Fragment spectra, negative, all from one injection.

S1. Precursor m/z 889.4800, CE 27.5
171.103 (100) C9H15O3-
277.217 (56) C18H29O2-
397.135 (40) C15H25O12-
379.125 (17) C15H23O11-
71.014 (15) C3H3O2-
89.025 (12) C3H5O3-
101.024 (12) C4H5O3-
116.929 (10)
415.146 (7) C15H27O13-
113.025 (7) C5H5O3-
125.024 (7) C6H5O3-
235.083 (5) C9H15O7-
569.245 (5) C24H41O15-
179.056 (5) C6H11O6-
Result: Best ion formula, uncertain: C44H73O18-.

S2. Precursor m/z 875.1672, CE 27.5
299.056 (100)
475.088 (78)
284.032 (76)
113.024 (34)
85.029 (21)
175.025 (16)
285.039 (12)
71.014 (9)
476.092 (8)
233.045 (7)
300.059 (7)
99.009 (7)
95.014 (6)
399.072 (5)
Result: Small ions: 113.024 C5H5O3-, 99.009 C4H3O3-, 95.014 C5H3O2-, 85.029 C4H5O2-, 71.014 C3H3O2-. No formula scored well. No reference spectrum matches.

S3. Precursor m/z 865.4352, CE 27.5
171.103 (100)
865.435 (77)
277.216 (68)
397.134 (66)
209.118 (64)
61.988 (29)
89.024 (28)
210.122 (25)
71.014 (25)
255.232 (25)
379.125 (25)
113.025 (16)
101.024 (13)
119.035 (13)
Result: Small ions: 171.103 C9H15O3-, 119.035 C4H7O4-, 113.025 C5H5O3-, 101.024 C4H5O3-, 89.024 C3H5O3-, 71.014 C3H3O2-. No formula scored well. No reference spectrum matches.

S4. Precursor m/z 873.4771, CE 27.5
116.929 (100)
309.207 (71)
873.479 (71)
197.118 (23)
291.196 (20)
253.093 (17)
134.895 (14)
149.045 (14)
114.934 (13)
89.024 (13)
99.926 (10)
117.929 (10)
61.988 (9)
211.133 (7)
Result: Small ions: 89.024 C3H5O3-. No formula scored well. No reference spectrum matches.

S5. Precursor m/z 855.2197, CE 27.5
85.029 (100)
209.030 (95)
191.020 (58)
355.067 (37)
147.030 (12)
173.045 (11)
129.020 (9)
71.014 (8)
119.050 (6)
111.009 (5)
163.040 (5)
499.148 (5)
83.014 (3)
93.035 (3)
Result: Small ions: 129.020 C5H5O4-, 111.009 C5H3O3-, 85.029 C4H5O2-, 71.014 C3H3O2-. No formula scored well. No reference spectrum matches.

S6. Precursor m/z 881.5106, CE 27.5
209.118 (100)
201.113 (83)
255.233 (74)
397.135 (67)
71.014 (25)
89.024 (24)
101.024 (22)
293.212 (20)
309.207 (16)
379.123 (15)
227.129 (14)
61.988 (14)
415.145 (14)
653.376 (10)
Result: Small ions: 101.024 C4H5O3-, 89.024 C3H5O3-, 71.014 C3H3O2-. No formula scored well. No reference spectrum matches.

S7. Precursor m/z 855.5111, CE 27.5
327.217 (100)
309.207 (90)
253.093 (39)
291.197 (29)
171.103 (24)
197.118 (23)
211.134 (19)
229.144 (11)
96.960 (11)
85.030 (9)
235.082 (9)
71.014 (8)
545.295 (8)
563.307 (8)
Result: Small ions: 171.103 C9H15O3-, 85.030 C4H5O2-, 71.014 C3H3O2-. No formula scored well. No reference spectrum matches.

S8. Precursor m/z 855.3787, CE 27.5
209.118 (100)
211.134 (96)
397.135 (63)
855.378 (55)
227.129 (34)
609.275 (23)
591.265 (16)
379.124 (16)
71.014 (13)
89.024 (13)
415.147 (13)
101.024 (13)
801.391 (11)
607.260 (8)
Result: Small ions: 101.024 C4H5O3-, 89.024 C3H5O3-, 71.014 C3H3O2-. No formula scored well. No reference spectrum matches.

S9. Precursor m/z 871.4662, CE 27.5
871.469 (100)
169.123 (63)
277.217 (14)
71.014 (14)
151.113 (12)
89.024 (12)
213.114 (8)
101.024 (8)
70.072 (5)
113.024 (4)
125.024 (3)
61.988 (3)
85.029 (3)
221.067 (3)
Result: Small ions: 169.123 C10H17O2-, 151.113 C10H15O-, 113.024 C5H5O3-, 101.024 C4H5O3-, 89.024 C3H5O3-, 71.014 C3H3O2-. No formula scored well. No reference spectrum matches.

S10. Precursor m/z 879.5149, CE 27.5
879.512 (100) precursor
80.965 (96) HO3S-
225.007 (26) C6H9O7S-
94.981 (25) CH3O3S-
79.957 (22)
164.986 (16) C4H5O5S-
71.014 (9) C3H3O2-
148.991 (8) C4H5O4S-
78.986 (7) CH3O2S-
134.976 (7) C3H3O4S-
152.986 (7) C3H5O5S-
122.976 (5) C2H3O4S-
85.030 (4) C4H5O2-
106.981 (4)
Result: Best ion formula, uncertain: C44H79O15S-.

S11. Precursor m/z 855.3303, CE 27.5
295.109 (100) C17H15N2O3-
855.330 (98) precursor
837.320 (76) C41H49N4O15- loss of H2O
303.135 (65) C16H19N2O4-
823.305 (60) C40H47N4O15- loss of CH4O
296.116 (46) C17H16N2O3-•
633.256 (43)
281.093 (41) C16H13N2O3-
805.294 (38) C40H45N4O14- loss of CH6O2
140.072 (31) C7H10NO2-
280.085 (30) C16H12N2O3-•
253.098 (28) C15H13N2O2-
267.077 (27)
327.135 (25) C18H19N2O4-
Result: Best ion formula, uncertain: C41H51N4O16-.

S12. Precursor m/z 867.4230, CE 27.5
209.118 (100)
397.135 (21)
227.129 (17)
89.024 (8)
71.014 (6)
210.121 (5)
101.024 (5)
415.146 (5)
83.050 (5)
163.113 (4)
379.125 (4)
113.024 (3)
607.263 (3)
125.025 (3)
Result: Small ions: 101.024 C4H5O3-, 89.024 C3H5O3-, 71.014 C3H3O2-. No formula scored well. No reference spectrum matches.

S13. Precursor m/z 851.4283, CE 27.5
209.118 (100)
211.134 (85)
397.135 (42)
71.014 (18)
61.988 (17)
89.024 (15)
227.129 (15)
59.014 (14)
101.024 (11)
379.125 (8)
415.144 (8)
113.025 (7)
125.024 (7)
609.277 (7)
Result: Small ions: 125.024 C6H5O3-, 113.025 C5H5O3-, 101.024 C4H5O3-, 89.024 C3H5O3-, 71.014 C3H3O2-, 59.014 C2H3O2-. No formula scored well. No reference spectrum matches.

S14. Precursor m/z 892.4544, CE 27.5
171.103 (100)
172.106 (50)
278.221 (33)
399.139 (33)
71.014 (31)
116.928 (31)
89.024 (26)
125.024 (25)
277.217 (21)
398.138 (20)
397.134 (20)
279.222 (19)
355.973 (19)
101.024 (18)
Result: Small ions: 171.103 C9H15O3-, 125.024 C6H5O3-, 101.024 C4H5O3-, 89.024 C3H5O3-, 71.014 C3H3O2-. No formula scored well. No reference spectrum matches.

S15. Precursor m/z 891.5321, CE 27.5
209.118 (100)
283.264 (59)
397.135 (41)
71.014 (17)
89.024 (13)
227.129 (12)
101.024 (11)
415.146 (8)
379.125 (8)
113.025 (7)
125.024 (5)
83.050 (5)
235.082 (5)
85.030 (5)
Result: Small ions: 125.024 C6H5O3-, 113.025 C5H5O3-, 101.024 C4H5O3-, 89.024 C3H5O3-, 71.014 C3H3O2-. No formula scored well. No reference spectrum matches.

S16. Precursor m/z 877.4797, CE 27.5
877.480 (100) precursor
255.233 (44) C16H31O2-
197.118 (34) C11H17O3-
71.014 (13) C3H3O2-
89.025 (9) C3H5O3-
101.024 (9) C4H5O3-
113.025 (5) C5H5O3-
179.108 (5) C11H15O2-
69.035 (4) C4H5O-
161.097 (3) C11H13O-
256.236 (3)
85.029 (3) C4H5O2-
116.928 (3)
73.029 (2) C3H5O2-
Result: Best ion formula, uncertain: C43H73O18-.

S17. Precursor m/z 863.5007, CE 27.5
863.500 (100) precursor
255.233 (54) C16H31O2-
183.139 (39) C11H19O2-
71.014 (18) C3H3O2-
89.024 (12) C3H5O3-
101.024 (12) C4H5O3-
397.135 (9) C15H25O12-
61.988 (8)
165.129 (6) C11H17O-
209.118 (6) C12H17O3-
85.029 (5) C4H5O2-
256.237 (5)
113.024 (4) C5H5O3-
87.009 (4) C3H3O3-
Result: Best ion formula, uncertain: C43H75O17-.

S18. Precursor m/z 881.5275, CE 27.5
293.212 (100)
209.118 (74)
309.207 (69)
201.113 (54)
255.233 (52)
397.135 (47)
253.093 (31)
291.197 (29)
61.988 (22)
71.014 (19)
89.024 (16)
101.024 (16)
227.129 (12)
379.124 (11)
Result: Small ions: 101.024 C4H5O3-, 89.024 C3H5O3-, 71.014 C3H3O2-. No formula scored well. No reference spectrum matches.

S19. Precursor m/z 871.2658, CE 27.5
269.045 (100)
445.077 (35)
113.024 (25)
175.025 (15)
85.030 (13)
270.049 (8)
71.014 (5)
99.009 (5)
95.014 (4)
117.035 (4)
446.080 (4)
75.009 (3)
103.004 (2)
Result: Small ions: 113.024 C5H5O3-, 85.030 C4H5O2-. No formula scored well. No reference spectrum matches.

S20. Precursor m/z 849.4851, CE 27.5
849.485 (100) precursor
255.233 (40) C16H31O2-
169.123 (36) C10H17O2-
71.014 (12) C3H3O2-
59.014 (12) C2H3O2-
151.113 (9) C10H15O-
101.024 (9) C4H5O3-
89.024 (9) C3H5O3-
213.113 (5) C11H17O4-
113.024 (4) C5H5O3-
256.236 (4)
97.066 (3) C6H9O-
73.029 (3) C3H5O2-
397.134 (2)
Result: C42H73O17-; most likely C42H74O17 as [M-H]-. No structure assigned.

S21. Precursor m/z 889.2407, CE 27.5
299.056 (100) C16H11O6-
475.088 (89) C22H19O12-
284.033 (77) C15H8O6-•
167.035 (35) C8H7O4-
113.025 (33) C5H5O3-
85.030 (19) C4H5O2-
413.145 (17) C19H25O10-
125.024 (14) C6H5O3-
175.025 (13) C6H7O6-
293.103 (12) C15H17O6-
476.091 (9)
71.014 (8) C3H3O2-
197.046 (7) C9H9O5-
300.059 (7)
Result: Best ion formula, uncertain: C41H45O22-.

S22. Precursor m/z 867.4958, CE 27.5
171.103 (100) C9H15O3-
255.233 (74) C16H31O2-
397.135 (43) C15H25O12-
379.124 (21) C15H23O11-
71.014 (18) C3H3O2-
89.024 (15) C3H5O3-
101.024 (15) C4H5O3-
61.988 (10)
113.025 (8) C5H5O3-
125.024 (7) C6H5O3-
235.082 (6) C9H15O7-
415.146 (6) C15H27O13-
635.365 (6) C31H55O13-
653.375 (6) C31H57O14-
Result: Best ion formula, uncertain: C42H75O18-.

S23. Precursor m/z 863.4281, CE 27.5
211.134 (100) C12H19O3-
397.135 (19) C15H25O12-
609.277 (11) C27H45O15-
591.266 (10) C27H43O14-
71.014 (9) C3H3O2-
101.024 (8) C4H5O3-
89.024 (8) C3H5O3-
183.139 (7) C11H19O2-
379.125 (6) C15H23O11-
212.137 (4)
113.025 (4) C5H5O3-
415.146 (4)
125.025 (3)
61.988 (3)
Result: Best ion formula, uncertain: C41H67O19-.

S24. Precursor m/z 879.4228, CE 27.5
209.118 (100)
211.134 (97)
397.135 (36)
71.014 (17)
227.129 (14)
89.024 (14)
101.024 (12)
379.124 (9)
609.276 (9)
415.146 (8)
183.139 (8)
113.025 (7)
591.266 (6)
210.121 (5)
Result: Small ions: 113.025 C5H5O3-, 101.024 C4H5O3-, 89.024 C3H5O3-, 71.014 C3H3O2-. No formula scored well. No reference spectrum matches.

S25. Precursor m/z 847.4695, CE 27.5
209.118 (100) C12H17O3-
309.207 (42) C18H29O4-
291.196 (16) C18H27O3-
197.118 (14) C11H17O3-
227.129 (13) C12H19O4-
253.093 (13) C9H17O8-
88.988 (11) C2HO4-
210.122 (6)
72.993 (5) C2HO3-
235.082 (5) C9H15O7-
83.050 (5) C5H7O-
211.134 (5) C12H19O3-
163.113 (4)
310.211 (4)
Result: Best ion formula, uncertain: C42H71O17-.

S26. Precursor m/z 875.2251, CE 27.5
285.040 (100) C15H9O6-
461.072 (59) C21H17O12-
286.044 (8)
462.076 (6)
133.030 (5) C8H5O2-
96.960 (4)
151.004 (3)
85.030 (3)
71.014 (2)
113.024 (2)
175.039 (2)
199.040 (2)
Result: Best ion formula, uncertain: C40H43O22-. Class: Flavonoids.

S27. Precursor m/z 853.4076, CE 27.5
209.118 (100) C12H17O3-
201.113 (39) C10H17O4-
397.135 (26) C15H25O12-
227.129 (17) C12H19O4-
71.014 (9) C3H3O2-
89.024 (8) C3H5O3-
101.024 (7) C4H5O3-
415.146 (7) C15H27O13-
210.122 (6)
83.050 (6) C5H7O-
113.025 (4)
163.113 (4)
379.125 (4)
607.261 (4)
Result: Best ion formula, uncertain: C39H65O20-.

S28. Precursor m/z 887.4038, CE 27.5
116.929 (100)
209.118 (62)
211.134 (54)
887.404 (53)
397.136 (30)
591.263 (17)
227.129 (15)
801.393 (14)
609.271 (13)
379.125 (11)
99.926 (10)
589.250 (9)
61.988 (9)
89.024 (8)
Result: Small ions: 89.024 C3H5O3-. No formula scored well. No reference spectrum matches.

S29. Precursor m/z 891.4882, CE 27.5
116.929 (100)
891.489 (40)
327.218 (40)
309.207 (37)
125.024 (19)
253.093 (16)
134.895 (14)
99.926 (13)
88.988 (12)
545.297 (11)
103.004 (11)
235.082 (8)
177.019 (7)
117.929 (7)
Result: Small ions: 125.024 C6H5O3-, 103.004 C3H3O4-. No formula scored well. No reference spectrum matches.

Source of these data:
Study organism: Biancaea decapetala
Mass spectrometer: Q Exactive
Data set: Reference metabolome of Biancaea decapetala, several tissues, redundant spectra removed
